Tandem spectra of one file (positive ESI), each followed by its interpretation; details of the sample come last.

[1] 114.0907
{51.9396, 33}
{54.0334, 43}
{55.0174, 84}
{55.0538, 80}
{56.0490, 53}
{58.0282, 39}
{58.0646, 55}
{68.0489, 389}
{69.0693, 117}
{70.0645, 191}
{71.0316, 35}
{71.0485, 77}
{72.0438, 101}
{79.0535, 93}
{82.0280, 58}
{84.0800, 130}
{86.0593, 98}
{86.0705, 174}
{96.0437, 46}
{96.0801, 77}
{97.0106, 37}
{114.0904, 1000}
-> Likely formula C6H11NO ([M+H]+, ion C6H12NO+). Confidence 0.72. tR 696 s.
Ranked candidates for C6H11NO [M+H]+: Caprolactam, OC1=NCCCCC1 33% | 2-imino-4-methylpentanal, CC(C)CC(=N)C=O 5% | 2-iminohexanal, CCCCC(=N)C=O 5% | none of these 57%
Peak assignments: m/z 114.0904 precursor | m/z 96.0801 C6H10N+ (loss of H2O) | m/z 86.0593 C4H8NO+ (loss of C2H4) | m/z 84.0800 C5H10N+ (loss of CH2O) | m/z 79.0535 C6H7+ (loss of H2O + NH3) | m/z 72.0438 C3H6NO+ (loss of C3H6) | m/z 71.0485 C4H7O+ (loss of C2H5N) | m/z 70.0645 C4H8N+ (loss of C2H4O) | m/z 69.0693 C5H9+ (loss of CH3NO) | m/z 68.0489 C4H6N+ (loss of C2H6O) | m/z 58.0646 C3H8N+ (loss of C3H4O) | m/z 58.0282 C2H4NO+ (loss of C4H8) | m/z 56.0490 C3H6N+ (loss of C3H6O) | m/z 55.0538 C4H7+ (loss of C2H5NO) | m/z 55.0174 C3H3O+ (loss of C3H9N) | m/z 54.0334 C3H4N+ (loss of C3H8O)

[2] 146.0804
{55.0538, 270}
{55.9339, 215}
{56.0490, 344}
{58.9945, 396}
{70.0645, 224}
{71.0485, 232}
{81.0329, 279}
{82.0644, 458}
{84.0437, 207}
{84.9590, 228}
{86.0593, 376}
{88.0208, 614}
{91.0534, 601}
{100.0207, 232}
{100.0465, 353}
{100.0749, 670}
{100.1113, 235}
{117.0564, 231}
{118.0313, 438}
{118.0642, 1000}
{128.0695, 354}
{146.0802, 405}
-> Ion formula probably C6H12NO3+. tR 697 s.

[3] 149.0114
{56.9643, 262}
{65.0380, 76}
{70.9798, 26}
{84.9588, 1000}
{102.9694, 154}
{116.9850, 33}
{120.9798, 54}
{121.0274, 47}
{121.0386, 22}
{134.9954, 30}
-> Reads as calcium adduct ion (CaC3H9O4+). This scan alone may not settle the call. Confidence 0.94. tR 697 s.

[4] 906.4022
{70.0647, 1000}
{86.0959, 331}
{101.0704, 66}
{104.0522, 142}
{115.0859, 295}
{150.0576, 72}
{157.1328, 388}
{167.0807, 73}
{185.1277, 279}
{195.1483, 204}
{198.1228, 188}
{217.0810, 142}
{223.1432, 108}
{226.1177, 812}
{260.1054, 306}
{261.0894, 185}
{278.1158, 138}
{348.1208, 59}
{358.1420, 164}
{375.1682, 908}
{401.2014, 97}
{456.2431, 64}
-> [M+H]+ of C37H63N9O13S2; a weak lead is CSCCC(NC(=O)C(CCC(N)=O)NC(=O)C1CCCN1C(=O)C(CCSC)NC(=O)C(CC(=O)O)NC(=O)C(NC(=O)C(CC(C)C)NC(=O)C(C)N)C(C)O)C(=O)O or something close to it. Confidence 0.52. tR 697 s.
Ranked candidates for C37H63N9O13S2 [M+H]+: CSCCC(NC(=O)C(CCC(N)=O)NC(=O)C1CCCN1C(=O)C(CCSC)NC(=O)C(CC(=O)O)NC(=O)C(NC(=O)C(CC(C)C)NC(=O)C(C)N)C(C)O)C(=O)O 36% | none of these 64%
Peak assignments: m/z 195.1483 C11H19N2O+ | m/z 185.1277 C9H17N2O2+ | m/z 157.1328 C8H17N2O+ | m/z 150.0576 C5H12NO2S+ | m/z 115.0859 C5H11N2O+ | m/z 104.0522 C4H10NS+ | m/z 101.0704 C4H9N2O+ | m/z 86.0959 C5H12N+ | m/z 70.0647 C4H8N+

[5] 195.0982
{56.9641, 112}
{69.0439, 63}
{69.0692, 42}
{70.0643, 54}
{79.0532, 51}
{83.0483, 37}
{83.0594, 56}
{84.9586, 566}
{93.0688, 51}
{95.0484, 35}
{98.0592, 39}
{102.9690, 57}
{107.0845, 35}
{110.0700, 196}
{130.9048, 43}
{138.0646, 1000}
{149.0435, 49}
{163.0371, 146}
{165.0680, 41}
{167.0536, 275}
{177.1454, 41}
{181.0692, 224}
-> Ion formula probably C9H16NaO3+. The call may need more than this one scan. tR 698 s.

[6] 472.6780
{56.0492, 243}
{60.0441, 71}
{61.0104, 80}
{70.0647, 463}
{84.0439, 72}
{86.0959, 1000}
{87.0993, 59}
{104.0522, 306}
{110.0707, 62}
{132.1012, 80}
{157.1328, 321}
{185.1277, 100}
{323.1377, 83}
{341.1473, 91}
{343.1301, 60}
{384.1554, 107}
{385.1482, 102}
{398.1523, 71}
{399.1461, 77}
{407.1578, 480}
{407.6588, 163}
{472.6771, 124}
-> Low-mass fragments fit 157.1328 C8H17N2O+, 132.1012 C6H14NO2+, 110.0707 C5H8N3+, 86.0959 C5H12N+, 84.0439 C4H6NO+, 70.0647 C4H8N+, 60.0441 C2H6NO+, 56.0492 C3H6N+. Possible markers: 86.0959 (leucine or isoleucine immonium), 70.0647 (proline immonium). Formula: undetermined. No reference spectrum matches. tR 698 s.

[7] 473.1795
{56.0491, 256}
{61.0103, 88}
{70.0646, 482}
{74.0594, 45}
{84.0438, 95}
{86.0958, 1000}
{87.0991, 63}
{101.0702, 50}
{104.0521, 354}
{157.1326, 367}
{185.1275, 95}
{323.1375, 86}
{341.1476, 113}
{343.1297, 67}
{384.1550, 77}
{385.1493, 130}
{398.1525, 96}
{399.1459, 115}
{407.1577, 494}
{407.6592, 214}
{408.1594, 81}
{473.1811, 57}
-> Low-mass fragments fit 157.1326 C8H17N2O+, 86.0958 C5H12N+, 84.0438 C4H6NO+, 70.0646 C4H8N+, 56.0491 C3H6N+. Possible markers: 86.0958 (leucine or isoleucine immonium), 70.0646 (proline immonium). Formula: undetermined. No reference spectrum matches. tR 698 s.

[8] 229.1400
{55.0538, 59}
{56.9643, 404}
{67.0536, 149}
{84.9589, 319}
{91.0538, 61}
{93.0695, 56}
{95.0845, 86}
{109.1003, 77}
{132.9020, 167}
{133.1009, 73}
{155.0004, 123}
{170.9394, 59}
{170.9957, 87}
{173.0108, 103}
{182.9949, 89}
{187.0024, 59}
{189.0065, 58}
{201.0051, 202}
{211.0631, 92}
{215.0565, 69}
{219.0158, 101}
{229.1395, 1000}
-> Ion formula probably C10H22NaO4+. tR 698 s.

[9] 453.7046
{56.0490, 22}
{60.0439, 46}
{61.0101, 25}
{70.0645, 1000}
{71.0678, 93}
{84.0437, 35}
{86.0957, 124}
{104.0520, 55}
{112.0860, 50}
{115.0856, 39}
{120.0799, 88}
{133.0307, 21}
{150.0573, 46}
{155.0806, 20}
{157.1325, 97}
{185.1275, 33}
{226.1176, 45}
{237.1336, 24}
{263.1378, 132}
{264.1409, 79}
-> Low-mass fragments fit 157.1325 C8H17N2O+, 120.0799 C8H10N+, 112.0860 C5H10N3+, 86.0957 C5H12N+, 70.0645 C4H8N+. Possible markers: 70.0645 (proline immonium). Formula: undetermined. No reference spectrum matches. tR 698 s.

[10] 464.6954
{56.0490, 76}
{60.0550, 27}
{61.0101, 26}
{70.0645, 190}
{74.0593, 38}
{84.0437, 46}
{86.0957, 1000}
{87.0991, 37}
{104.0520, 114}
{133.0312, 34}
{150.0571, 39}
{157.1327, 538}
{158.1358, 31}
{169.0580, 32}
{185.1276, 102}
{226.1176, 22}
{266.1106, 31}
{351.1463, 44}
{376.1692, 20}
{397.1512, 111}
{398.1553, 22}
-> Low-mass fragments fit 157.1327 C8H17N2O+, 86.0957 C5H12N+, 70.0645 C4H8N+, 56.0490 C3H6N+. Possible markers: 86.0957 (leucine or isoleucine immonium), 70.0645 (proline immonium). Formula: undetermined. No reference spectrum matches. tR 698 s.

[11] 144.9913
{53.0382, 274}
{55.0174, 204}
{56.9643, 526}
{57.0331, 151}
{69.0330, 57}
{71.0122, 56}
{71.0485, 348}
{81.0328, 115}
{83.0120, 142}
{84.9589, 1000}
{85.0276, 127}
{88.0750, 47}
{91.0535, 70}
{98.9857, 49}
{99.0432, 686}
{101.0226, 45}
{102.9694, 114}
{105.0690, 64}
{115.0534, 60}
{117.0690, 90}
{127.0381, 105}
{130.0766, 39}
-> Low-mass fragments fit 83.0120 C4H3O2+, 71.0122 C3H3O2+. Formula: undetermined. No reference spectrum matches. tR 698 s.

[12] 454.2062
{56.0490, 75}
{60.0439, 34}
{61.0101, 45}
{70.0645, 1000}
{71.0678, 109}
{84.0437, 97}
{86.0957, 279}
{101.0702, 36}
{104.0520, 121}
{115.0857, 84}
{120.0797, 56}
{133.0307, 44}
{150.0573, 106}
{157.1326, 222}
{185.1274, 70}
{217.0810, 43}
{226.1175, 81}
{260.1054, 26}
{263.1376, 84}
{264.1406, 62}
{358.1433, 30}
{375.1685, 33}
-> Low-mass fragments fit 157.1326 C8H17N2O+, 120.0797 C8H10N+, 115.0857 C5H11N2O+, 86.0957 C5H12N+, 84.0437 C4H6NO+, 70.0645 C4H8N+, 56.0490 C3H6N+. Possible markers: 86.0957 (leucine or isoleucine immonium), 70.0645 (proline immonium). Formula: undetermined. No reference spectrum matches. tR 699 s.

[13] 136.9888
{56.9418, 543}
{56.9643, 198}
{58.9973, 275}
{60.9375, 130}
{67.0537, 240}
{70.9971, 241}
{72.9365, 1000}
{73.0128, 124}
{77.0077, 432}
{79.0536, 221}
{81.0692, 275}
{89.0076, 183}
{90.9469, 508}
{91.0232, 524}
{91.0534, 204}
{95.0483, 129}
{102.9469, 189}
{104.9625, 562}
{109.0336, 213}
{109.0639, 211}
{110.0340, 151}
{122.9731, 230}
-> Reads as iron adduct ion (FeC2H9O3+). Confidence 0.97. tR 699 s.

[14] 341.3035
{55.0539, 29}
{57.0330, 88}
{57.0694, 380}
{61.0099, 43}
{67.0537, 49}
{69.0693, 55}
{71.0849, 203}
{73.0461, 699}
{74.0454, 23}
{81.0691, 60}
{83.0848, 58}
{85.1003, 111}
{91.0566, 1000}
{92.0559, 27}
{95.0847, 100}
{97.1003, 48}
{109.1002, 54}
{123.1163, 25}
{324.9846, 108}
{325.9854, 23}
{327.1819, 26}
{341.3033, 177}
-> The ion is C21H41O3+. This scan alone may not settle the call. Much of the strong signal is not assigned to this ion. tR 699 s.

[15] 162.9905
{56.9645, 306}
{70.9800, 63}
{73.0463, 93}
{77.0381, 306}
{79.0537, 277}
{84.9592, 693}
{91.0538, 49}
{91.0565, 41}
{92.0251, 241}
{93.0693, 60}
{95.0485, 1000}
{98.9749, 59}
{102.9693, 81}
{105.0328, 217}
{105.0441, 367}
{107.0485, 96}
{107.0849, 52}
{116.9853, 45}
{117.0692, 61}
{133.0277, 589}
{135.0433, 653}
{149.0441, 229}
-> Reads as calcium adduct ion (CaC3H7O5+). Confidence 0.51. tR 699 s.

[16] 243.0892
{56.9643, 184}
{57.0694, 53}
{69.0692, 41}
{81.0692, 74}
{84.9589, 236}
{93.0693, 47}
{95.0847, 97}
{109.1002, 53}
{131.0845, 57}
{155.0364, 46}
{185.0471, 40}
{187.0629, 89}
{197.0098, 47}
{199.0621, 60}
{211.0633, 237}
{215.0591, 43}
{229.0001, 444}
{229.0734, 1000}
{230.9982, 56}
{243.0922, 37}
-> Reads as calcium adduct ion (CaC10H19O4+). Confidence 0.64. tR 699 s.

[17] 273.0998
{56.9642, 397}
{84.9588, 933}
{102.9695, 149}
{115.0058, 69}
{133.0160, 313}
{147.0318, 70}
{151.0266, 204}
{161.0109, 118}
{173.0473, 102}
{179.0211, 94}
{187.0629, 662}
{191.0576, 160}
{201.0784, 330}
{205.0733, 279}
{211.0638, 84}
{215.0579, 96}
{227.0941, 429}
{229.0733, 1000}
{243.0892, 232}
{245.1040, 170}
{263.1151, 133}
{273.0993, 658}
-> Reads as calcium adduct ion (CaC11H21O5+). Confidence 0.88. tR 699 s.

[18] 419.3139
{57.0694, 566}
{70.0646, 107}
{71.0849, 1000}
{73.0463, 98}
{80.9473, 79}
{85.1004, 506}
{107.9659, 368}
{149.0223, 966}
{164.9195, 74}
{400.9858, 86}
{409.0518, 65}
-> Low-mass fragments fit 85.1004 C6H13+, 71.0849 C5H11+, 70.0646 C4H8N+, 57.0694 C4H9+. Formula: undetermined. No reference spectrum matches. tR 699 s.

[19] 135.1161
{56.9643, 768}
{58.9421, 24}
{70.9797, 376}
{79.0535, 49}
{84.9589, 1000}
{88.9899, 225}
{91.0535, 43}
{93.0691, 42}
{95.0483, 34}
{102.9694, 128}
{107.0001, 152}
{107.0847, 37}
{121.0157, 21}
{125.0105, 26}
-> Ion formula probably C10H15+. This ion alone may not settle the call. Much of the strong signal is not assigned to this ion. tR 700 s.

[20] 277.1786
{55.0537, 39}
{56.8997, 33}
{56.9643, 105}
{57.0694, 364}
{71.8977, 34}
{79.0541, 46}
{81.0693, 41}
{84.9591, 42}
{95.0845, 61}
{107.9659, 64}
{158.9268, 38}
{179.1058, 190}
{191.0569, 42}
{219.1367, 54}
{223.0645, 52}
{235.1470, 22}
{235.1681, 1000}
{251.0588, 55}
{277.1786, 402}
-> Likely formula C17H24O3 ([M+H]+, ion C17H25O3+). Confidence 0.79. tR 700 s.
Ranked candidates for C17H24O3 [M+H]+: (2,6-ditert-butyl-4-formylphenyl) acetate, CC(=O)Oc1c(C(C)(C)C)cc(C=O)cc1C(C)(C)C 28% | (2,4-ditert-butyl-6-formylphenyl) acetate, CC(=O)Oc1c(C=O)cc(C(C)(C)C)cc1C(C)(C)C 5% | (3,6-ditert-butyl-2-formylphenyl) acetate, CC(=O)Oc1c(C(C)(C)C)ccc(C(C)(C)C)c1C=O 3% | CC(=O)OC=C1C=C(C(C)(C)C)C(=O)C(C(C)(C)C)=C1 3% | none of these 61%
Peak assignments: m/z 277.1786 precursor | m/z 235.1681 C15H23O2+ (loss of C2H2O) | m/z 219.1367 C14H19O2+ (loss of C3H6O) | m/z 179.1058 C11H15O2+ (loss of C6H10O) | m/z 95.0845 C7H11+ | m/z 81.0693 C6H9+ | m/z 79.0541 C6H7+ | m/z 57.0694 C4H9+

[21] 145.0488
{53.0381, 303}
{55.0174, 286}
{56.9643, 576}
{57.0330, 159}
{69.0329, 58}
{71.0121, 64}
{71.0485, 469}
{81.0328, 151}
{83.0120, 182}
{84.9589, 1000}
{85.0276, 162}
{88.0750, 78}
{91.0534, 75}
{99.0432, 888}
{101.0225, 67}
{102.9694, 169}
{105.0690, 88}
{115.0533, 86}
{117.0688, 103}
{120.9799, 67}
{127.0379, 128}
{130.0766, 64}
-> The ion is C6H9O4+. May be an in-source fragment. Confidence 0.99. tR 700 s.
Peak assignments: m/z 127.0379 C6H7O3+ (loss of H2O) | m/z 101.0225 C4H5O3+ (loss of C2H4O) | m/z 99.0432 C5H7O2+ (loss of CH2O2) | m/z 85.0276 C4H5O2+ (loss of C2H4O2) | m/z 83.0120 C4H3O2+ (loss of C2H6O2) | m/z 81.0328 C5H5O+ (loss of CH2O2 + H2O) | m/z 71.0485 C4H7O+ (loss of C2H2O3) | m/z 71.0121 C3H3O2+ (loss of C3H6O2) | m/z 69.0329 C4H5O+ (loss of C2H4O3) | m/z 57.0330 C3H5O+ (loss of C3H4O3) | m/z 55.0174 C3H3O+ (loss of C3H6O3) | m/z 53.0381 C4H5+ (loss of C2H4O4)

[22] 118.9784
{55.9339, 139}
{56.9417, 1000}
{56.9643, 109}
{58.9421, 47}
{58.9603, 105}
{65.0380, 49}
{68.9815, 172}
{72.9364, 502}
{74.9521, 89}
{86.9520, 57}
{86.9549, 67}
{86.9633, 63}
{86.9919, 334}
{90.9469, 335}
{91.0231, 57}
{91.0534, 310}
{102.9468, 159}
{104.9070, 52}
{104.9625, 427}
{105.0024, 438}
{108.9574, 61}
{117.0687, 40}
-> Reads as iron adduct ion (FeC2H7O2+). Confidence 0.97. tR 700 s.

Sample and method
Organism or sample type: Homo sapiens
Acquired on: Orbitrap Fusion Lumos
Method: C18 HSS T3, positive mode
Group: suite 3 material A
Extract: cold ethanol protein precipitation
Material: plasma (NIST RM 8231 suite)
Dataset: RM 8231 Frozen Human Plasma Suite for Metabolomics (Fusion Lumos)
